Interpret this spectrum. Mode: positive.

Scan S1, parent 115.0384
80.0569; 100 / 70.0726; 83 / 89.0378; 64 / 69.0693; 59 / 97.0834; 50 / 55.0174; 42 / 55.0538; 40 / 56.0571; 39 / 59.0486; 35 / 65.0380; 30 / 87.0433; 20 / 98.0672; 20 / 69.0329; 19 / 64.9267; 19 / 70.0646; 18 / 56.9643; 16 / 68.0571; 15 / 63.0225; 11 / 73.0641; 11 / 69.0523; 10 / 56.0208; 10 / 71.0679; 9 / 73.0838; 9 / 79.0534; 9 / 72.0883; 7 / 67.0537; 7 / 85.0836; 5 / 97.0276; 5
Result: Precursor loses CO to 87.0433, CH2O2 to 69.0329, C2H4O2 to 55.0174. Small ions: 87.0433 C4H7O2+, 69.0329 C4H5O+, 67.0537 C5H7+, 65.0380 C5H5+, 63.0225 C5H3+, 59.0486 C3H7O+, 55.0538 C4H7+, 55.0174 C3H3O+. Retention time: 430 s.

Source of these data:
Sample origin: Homo sapiens
Acquired on: Orbitrap Fusion Lumos
Study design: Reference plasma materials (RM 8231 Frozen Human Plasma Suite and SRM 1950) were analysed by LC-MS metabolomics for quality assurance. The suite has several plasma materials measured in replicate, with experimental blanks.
Group: suite 2 material B
Extract: cold ethanol protein precipitation
Material: plasma (NIST RM 8231 suite)
Method: C18 HSS T3, positive mode
Data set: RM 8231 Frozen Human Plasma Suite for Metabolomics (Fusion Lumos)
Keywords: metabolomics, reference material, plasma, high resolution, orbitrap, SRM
